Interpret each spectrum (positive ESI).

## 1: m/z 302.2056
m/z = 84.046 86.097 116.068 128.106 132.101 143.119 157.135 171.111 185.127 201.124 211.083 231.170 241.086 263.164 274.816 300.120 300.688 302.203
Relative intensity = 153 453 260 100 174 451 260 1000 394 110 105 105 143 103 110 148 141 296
C14H28N3O4+; most likely C14H27N3O4 as [M+H]+. No structure assigned. A better scan would help confirm this. Estimated probability 0.91. Elutes at 2.3 min.
Chance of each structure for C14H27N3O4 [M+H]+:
- Ala-Leu-Val, CC(C)CC(NC(=O)C(C)N)C(=O)NC(C(=O)O)C(C)C (0.16)
- Ala-Ile-Val, CCC(C)C(NC(=O)C(C)N)C(=O)NC(C(=O)O)C(C)C (0.08)
- Ala-Val-Leu, CC(C)CC(NC(=O)C(NC(=O)C(C)N)C(C)C)C(=O)O (0.03)
- something else (0.73)

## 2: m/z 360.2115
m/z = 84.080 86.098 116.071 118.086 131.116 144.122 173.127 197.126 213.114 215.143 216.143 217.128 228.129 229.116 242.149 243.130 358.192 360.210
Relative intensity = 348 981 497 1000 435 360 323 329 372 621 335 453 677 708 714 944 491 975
C16H30N3O6+; most likely C16H29N3O6 as [M+H]+. No structure assigned. A better scan would help confirm this. Estimated probability 0.90. Elutes at 2.3 min.

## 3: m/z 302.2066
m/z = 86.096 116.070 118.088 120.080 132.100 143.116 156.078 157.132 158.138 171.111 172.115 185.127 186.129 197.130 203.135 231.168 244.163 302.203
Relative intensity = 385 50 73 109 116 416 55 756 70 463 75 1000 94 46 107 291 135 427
C14H28N3O4+; most likely C14H27N3O4 as [M+H]+. No structure assigned. Estimated probability 0.72. Elutes at 2.3 min.

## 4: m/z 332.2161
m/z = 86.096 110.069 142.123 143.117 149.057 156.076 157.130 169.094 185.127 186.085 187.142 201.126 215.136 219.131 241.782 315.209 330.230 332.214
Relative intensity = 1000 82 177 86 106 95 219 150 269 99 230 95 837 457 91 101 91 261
Best ion formula, uncertain: C15H30N3O5+. Estimated probability 0.59. Elutes at 2.3 min.
Chance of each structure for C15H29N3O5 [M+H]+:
- Leu-Ser-Leu, CC(C)CC(N)C(=O)NC(CO)C(=O)NC(CC(C)C)C(=O)O (0.08)
- Ile-Ser-Ile, CCC(C)C(N)C(=O)NC(CO)C(=O)NC(C(=O)O)C(C)CC (0.08)
- Ile-Ser-Leu, CCC(C)C(N)C(=O)NC(CO)C(=O)NC(CC(C)C)C(=O)O (0.06)
- Ile-Ile-Ser, CCC(C)C(N)C(=O)NC(C(=O)NC(CO)C(=O)O)C(C)CC (0.05)
- CCC(C)C(N)C(=O)NC(CCO)C(=O)NC(C(=O)O)C(C)C (in silico) (0.04)
- something else (0.69)

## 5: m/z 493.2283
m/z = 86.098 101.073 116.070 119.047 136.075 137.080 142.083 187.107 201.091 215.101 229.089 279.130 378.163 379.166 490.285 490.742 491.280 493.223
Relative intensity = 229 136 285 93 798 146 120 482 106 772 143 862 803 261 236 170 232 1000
Fragments: 378.163 C18H24N3O6+, 136.075 C8H10NO+. Best ion formula, uncertain: C23H33N4O8+. Estimated probability 0.58. Elutes at 2.3 min.
Chance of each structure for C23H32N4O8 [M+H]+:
- CC(C)C(NC(=O)C(N)CC(=O)O)C(=O)NC(Cc1ccc(O)cc1)C(=O)N1CCCC1C(=O)O (in silico) (0.08)
- CC(C)C(N)C(=O)NC(CC(=O)O)C(=O)NC(Cc1ccc(O)cc1)C(=O)N1CCCC1C(=O)O (in silico) (0.05)
- something else (0.87)

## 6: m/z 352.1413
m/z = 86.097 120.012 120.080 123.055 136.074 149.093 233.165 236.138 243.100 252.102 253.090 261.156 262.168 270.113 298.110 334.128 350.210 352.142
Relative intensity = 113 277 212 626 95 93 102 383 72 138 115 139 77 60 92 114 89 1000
Precursor loses H2O to 334.128, 3 H2O to 298.110. Best ion formula, uncertain: C14H26NO7S+. A better scan would help confirm this. Elutes at 2.5 min.

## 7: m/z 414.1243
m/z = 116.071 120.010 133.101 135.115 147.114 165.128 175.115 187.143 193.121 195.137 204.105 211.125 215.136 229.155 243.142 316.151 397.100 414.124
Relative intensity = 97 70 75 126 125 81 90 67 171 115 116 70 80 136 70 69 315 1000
Precursor loses NH3 to 397.100. Small ions: 165.128 C11H17O+, 116.071 C5H10NO2+. Formula candidates: C18H25ClN3O4S+ (score 0.17, explains 96%). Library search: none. Elutes at 2.5 min.

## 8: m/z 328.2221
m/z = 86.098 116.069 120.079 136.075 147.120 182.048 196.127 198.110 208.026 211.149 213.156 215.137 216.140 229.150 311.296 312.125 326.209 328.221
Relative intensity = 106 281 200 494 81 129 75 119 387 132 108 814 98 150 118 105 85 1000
C16H30N3O4+; most likely C16H29N3O4 as [M+H]+. No structure assigned. A better scan would help confirm this. Estimated probability 0.93. Elutes at 2.4 min.

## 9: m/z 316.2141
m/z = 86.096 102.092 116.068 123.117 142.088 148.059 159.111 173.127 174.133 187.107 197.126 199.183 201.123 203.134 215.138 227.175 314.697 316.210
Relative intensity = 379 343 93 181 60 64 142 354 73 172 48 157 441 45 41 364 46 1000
Best ion formula, uncertain: C16H30NO5+. A better scan would help confirm this. Elutes at 2.3 min.

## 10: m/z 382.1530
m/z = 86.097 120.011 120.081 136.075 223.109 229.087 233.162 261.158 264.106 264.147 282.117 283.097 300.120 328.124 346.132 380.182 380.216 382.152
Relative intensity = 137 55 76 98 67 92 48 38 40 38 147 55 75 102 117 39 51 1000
Precursor loses 2 H2O to 346.132. Small ions: 86.097 C5H12N+. No formula scored well. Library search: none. Elutes at 2.4 min.

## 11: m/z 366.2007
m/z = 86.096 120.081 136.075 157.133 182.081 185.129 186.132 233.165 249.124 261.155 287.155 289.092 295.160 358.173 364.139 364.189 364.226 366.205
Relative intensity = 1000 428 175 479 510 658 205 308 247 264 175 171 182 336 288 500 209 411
Best ion formula, uncertain: C18H28N3O5+. A better scan would help confirm this. Estimated probability 0.85. Elutes at 2.4 min.
Chance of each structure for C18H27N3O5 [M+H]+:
- Leu-Ala-Tyr, CC(C)CC(N)C(=O)NC(C)C(=O)NC(Cc1ccc(O)cc1)C(=O)O (0.07)
- Leu-Ser-Phe, CC(C)CC(N)C(=O)NC(CO)C(=O)NC(Cc1ccccc1)C(=O)O (0.05)
- Leu-Phe-Ser, CC(C)CC(N)C(=O)NC(Cc1ccccc1)C(=O)NC(CO)C(=O)O (0.05)
- Ile-Ala-Tyr, CCC(C)C(N)C(=O)NC(C)C(=O)NC(Cc1ccc(O)cc1)C(=O)O (0.04)
- Phe-Leu-Ser, CC(C)CC(NC(=O)C(N)Cc1ccccc1)C(=O)NC(CO)C(=O)O (0.03)
- something else (0.76)

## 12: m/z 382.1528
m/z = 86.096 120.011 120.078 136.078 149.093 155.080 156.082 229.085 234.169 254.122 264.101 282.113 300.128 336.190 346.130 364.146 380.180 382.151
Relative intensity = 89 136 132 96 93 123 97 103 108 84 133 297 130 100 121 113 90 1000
Precursor loses 2 H2O to 346.130. Small ions: 86.096 C5H12N+. No formula scored well. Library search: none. Elutes at 2.4 min.

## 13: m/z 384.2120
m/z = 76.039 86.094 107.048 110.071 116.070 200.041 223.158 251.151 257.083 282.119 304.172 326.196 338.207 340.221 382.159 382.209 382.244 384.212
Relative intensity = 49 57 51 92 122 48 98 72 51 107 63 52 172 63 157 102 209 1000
Precursor loses CO2 to 340.221, CH2O2 to 338.207. Small ions: 116.070 C5H10NO2+, 86.094 C5H12N+, 76.039 C2H6NO2+. No formula scored well. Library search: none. Elutes at 2.3 min.

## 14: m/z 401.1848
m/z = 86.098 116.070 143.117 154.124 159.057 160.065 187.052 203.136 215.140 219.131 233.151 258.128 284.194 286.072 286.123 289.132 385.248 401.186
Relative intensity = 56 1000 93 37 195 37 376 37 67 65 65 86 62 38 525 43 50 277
Main product ions: 284.194 C14H26N3O3+, 233.151 C15H21O2+, 219.131 C9H19N2O4+, 159.057 C6H11N2OS+, 143.117 C7H15N2O+, 116.070 C5H10NO2+. Best ion formula, uncertain: C17H29N4O5S+. Estimated probability 0.59. Elutes at 2.5 min.

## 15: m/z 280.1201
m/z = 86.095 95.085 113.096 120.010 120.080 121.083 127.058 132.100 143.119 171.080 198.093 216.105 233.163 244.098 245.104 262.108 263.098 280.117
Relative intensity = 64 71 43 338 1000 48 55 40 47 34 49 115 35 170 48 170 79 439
Precursor loses H2O to 262.108, 2 H2O to 244.098, CH2O2 + H2O to 216.105. C11H22NO5S+; most likely C11H21NO5S as [M+H]+. No structure assigned. Class: Carboxylic acids and derivatives. A better scan would help confirm this. Estimated probability 0.93. Elutes at 2.5 min.
Chance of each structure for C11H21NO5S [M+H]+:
- CCCCCC(O)C(SCC(N)C(=O)O)C(=O)O (in silico) (0.11)
- something else (0.89)

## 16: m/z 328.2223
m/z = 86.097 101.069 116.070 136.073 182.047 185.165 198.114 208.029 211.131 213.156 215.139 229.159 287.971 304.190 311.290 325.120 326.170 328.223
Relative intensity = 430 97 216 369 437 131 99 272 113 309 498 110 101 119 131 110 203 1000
Ion formula C16H30N3O4+; adduct and structure open. A better scan would help confirm this. Elutes at 2.4 min.

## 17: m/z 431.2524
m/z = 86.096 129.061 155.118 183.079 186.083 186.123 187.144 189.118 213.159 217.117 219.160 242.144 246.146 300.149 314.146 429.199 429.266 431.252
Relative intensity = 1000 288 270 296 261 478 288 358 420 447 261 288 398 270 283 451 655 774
C19H35N4O7+; most likely C19H34N4O7 as [M+H]+. No structure assigned. A better scan would help confirm this. Estimated probability 0.77. Elutes at 2.4 min.

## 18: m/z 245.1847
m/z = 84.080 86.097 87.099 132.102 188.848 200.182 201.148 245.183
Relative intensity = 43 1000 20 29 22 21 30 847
Main product ions: 86.097 C5H12N+, 84.080 C5H10N+. [M+H]+ of C12H24N2O3; a weak lead is H-Leu-Ile-OH, CCC(C)C(NC(=O)C(N)CC(C)C)C(=O)O or something close to it. Class: Carboxylic acids and derivatives. Estimated probability 0.50. Elutes at 2.4 min.
Chance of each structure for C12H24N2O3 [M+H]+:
- Isoleucylisoleucine, CCC(C)C(N)C(=O)NC(C(=O)O)C(C)CC (0.06)
- Leucylleucine, CC(C)CC(N)C(=O)NC(CC(C)C)C(=O)O (0.05)
- H-Leu-Ile-OH, CCC(C)C(NC(=O)C(N)CC(C)C)C(=O)O (0.05)
- H-Ile-Leu-OH, CCC(C)C(N)C(=O)NC(CC(C)C)C(=O)O (0.04)
- something else (0.80)

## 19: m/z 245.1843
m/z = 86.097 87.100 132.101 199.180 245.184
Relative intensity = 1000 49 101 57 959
[M+H]+ of C12H24N2O3; a weak lead is H-Leu-Ile-OH, CCC(C)C(NC(=O)C(N)CC(C)C)C(=O)O or something close to it. Class: Carboxylic acids and derivatives. Estimated probability 0.52. Elutes at 2.4 min.
Chance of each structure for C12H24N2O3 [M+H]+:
- Isoleucylisoleucine, CCC(C)C(N)C(=O)NC(C(=O)O)C(C)CC (0.06)
- Leucylleucine, CC(C)CC(N)C(=O)NC(CC(C)C)C(=O)O (0.05)
- H-Leu-Ile-OH, CCC(C)C(NC(=O)C(N)CC(C)C)C(=O)O (0.05)
- H-Ile-Leu-OH, CCC(C)C(N)C(=O)NC(CC(C)C)C(=O)O (0.04)
- something else (0.80)

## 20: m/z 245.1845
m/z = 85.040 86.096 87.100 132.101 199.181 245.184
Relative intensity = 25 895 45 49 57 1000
[M+H]+ of C12H24N2O3; a weak lead is H-Leu-Ile-OH, CCC(C)C(NC(=O)C(N)CC(C)C)C(=O)O or something close to it. Class: Carboxylic acids and derivatives. Estimated probability 0.51. Elutes at 2.3 min.
Chance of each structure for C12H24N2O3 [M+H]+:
- Isoleucylisoleucine, CCC(C)C(N)C(=O)NC(C(=O)O)C(C)CC (0.06)
- Leucylleucine, CC(C)CC(N)C(=O)NC(CC(C)C)C(=O)O (0.05)
- H-Leu-Ile-OH, CCC(C)C(NC(=O)C(N)CC(C)C)C(=O)O (0.05)
- H-Ile-Leu-OH, CCC(C)C(N)C(=O)NC(CC(C)C)C(=O)O (0.04)
- something else (0.80)

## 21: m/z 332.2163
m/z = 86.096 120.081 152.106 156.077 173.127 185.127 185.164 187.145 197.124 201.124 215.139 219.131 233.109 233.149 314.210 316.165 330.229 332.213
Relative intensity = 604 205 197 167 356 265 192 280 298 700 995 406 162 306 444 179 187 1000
Best ion formula, uncertain: C15H30N3O5+. A better scan would help confirm this. Estimated probability 0.75. Elutes at 2.4 min.
Chance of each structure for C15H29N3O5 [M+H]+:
- Ser-Leu-Leu, CC(C)CC(NC(=O)C(CC(C)C)NC(=O)C(N)CO)C(=O)O (0.10)
- Ser-Ile-Leu, CCC(C)C(NC(=O)C(N)CO)C(=O)NC(CC(C)C)C(=O)O (0.04)
- Ser-Leu-Ile, CCC(C)C(NC(=O)C(CC(C)C)NC(=O)C(N)CO)C(=O)O (0.04)
- Ser-Ile-Ile, CCC(C)C(NC(=O)C(NC(=O)C(N)CO)C(C)CC)C(=O)O (0.03)
- something else (0.79)

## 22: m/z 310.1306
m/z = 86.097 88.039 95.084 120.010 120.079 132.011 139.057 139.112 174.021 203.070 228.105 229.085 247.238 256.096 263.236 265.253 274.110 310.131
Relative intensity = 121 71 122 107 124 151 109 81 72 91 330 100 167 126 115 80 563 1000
Precursor loses 2 H2O to 274.110. Small ions: 88.039 C3H6NO2+, 86.097 C5H12N+. No formula scored well. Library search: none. Elutes at 2.4 min.

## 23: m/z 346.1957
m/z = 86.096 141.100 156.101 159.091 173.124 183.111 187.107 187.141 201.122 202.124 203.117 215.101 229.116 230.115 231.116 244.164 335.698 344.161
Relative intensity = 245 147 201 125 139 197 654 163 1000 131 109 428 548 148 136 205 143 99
Small ions: 86.096 C5H12N+. Formula candidates: C15H28N3O6+ (score 0.13, explains 77%). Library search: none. Elutes at 2.3 min.

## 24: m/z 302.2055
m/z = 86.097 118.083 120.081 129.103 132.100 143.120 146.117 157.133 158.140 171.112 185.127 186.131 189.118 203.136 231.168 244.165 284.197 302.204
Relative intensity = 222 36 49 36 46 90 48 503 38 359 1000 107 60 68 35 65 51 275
Assigned ions: 185.127 C9H17N2O2+, 171.112 C8H15N2O2+, 157.133 C8H17N2O+, 86.097 C5H12N+. C14H28N3O4+; most likely C14H27N3O4 as [M+H]+. No structure assigned. Estimated probability 0.72. Elutes at 2.3 min.

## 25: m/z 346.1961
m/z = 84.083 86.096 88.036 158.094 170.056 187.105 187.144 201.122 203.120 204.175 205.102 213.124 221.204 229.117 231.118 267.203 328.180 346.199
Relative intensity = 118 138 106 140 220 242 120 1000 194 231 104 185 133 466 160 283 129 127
Best ion formula, uncertain: C15H28N3O6+. A better scan would help confirm this. Estimated probability 0.81. Elutes at 2.4 min.
Chance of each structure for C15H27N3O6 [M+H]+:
- Leu-Asp-Val, CC(C)CC(N)C(=O)NC(CC(=O)O)C(=O)NC(C(=O)O)C(C)C (0.11)
- Ile-Asp-Val, CCC(C)C(N)C(=O)NC(CC(=O)O)C(=O)NC(C(=O)O)C(C)C (0.06)
- Asp-Ile-Val, CCC(C)C(NC(=O)C(N)CC(=O)O)C(=O)NC(C(=O)O)C(C)C (0.04)
- Val-Asp-Ile, CCC(C)C(NC(=O)C(CC(=O)O)NC(=O)C(N)C(C)C)C(=O)O (0.04)
- Asp-Leu-Val, CC(C)CC(NC(=O)C(N)CC(=O)O)C(=O)NC(C(=O)O)C(C)C (0.04)
- something else (0.71)

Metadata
Source: Mus musculus
MS platform: maXis
Preparation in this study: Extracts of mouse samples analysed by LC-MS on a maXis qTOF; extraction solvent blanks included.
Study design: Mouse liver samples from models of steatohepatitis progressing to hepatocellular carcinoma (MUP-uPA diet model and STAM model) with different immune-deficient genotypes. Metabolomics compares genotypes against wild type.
Genotype: wild type
Model: MUP-uPA
Project: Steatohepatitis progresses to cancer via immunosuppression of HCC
